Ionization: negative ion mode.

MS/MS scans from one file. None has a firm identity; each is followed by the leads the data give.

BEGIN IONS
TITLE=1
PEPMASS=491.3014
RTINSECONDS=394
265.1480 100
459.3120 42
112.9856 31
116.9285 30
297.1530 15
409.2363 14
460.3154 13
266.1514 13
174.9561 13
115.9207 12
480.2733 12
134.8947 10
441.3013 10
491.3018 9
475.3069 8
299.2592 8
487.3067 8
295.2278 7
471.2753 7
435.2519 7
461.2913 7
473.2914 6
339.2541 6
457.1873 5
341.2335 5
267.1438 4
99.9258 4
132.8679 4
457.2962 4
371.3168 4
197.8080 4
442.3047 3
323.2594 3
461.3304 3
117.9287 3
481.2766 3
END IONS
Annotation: Tentative composition C28H43O7-. Some main peaks are unassigned, so the spectrum may be mixed.

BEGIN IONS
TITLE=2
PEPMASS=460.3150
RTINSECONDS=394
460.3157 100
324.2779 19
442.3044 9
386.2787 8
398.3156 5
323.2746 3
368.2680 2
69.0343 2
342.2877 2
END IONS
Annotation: Composition C28H43O5-; not identified further. What was isolated is the M+1 isotope of that ion.

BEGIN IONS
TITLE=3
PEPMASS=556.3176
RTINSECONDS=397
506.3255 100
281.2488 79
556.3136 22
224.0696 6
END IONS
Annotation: Tentatively the lipid LPC 18:1 (C26H52NO7P, [M+Cl]-).
Peak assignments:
281.2488 = C18H33O2-
556.3136 = C26H52ClNO7P- (precursor)

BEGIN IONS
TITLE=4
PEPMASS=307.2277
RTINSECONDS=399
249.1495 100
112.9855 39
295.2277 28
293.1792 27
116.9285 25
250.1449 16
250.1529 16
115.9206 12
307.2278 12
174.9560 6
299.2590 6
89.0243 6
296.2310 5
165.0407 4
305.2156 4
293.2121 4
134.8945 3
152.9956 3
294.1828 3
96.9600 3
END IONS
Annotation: Composition C19H31O3-; not identified further. A better scan would help confirm this.

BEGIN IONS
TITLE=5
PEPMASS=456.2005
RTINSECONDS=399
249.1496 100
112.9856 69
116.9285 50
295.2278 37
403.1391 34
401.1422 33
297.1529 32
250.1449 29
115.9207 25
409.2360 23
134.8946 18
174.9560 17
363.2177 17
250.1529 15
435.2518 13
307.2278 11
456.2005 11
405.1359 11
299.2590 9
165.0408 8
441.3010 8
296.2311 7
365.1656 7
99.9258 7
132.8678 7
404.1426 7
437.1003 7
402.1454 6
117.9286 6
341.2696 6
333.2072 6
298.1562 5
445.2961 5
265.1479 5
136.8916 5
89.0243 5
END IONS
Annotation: Composition C18H35NO10P-; not identified further. A better scan would help confirm this.

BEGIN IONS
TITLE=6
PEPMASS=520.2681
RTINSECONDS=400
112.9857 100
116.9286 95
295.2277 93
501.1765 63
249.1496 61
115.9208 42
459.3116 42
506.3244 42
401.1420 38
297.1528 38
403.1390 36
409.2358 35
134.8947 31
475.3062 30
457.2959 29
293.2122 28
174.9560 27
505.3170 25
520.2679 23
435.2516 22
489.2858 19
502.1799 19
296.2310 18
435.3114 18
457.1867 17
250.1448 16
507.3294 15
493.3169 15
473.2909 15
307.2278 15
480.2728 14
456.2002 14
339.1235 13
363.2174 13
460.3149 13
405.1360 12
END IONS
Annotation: Composition C24H43NO9P-; not identified further. A better scan would help confirm this. Some main peaks are unassigned, so the spectrum may be mixed.

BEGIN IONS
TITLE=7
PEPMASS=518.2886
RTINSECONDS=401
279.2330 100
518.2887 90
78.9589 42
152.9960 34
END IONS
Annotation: [M-H]- of C25H46NO8P; a weak lead is CCCCCC=CCC=CCCCCCCCC(=O)OCC(O)COP(=O)(O)OCCNC(C)=O or something close to it. Class: Glycerophospholipids.
Candidates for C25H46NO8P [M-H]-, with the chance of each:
CCCCCC=CCC=CCCCCCCCC(=O)OCC(O)COP(=O)(O)OCCNC(C)=O: 42%
CCCCCC=CCC=CCCCCCCCC(=O)OC(CO)COP(=O)(O)OCCNC(C)=O (in silico): 4%
none of these: 54%
Peak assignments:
78.9589 = O3P-
152.9960 = C3H6O5P-
279.2330 = C18H31O2-
518.2887 = C25H45NO8P- (precursor)

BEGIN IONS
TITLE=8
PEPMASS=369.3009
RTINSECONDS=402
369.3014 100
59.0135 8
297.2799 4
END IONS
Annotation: C22H41O4-; most likely C22H42O4 as [M-H]-. No structure assigned.
Peak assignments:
59.0135 = C2H3O2-
297.2799 = C19H37O2- loss of C3H4O2
369.3014 = C22H41O4- (precursor)
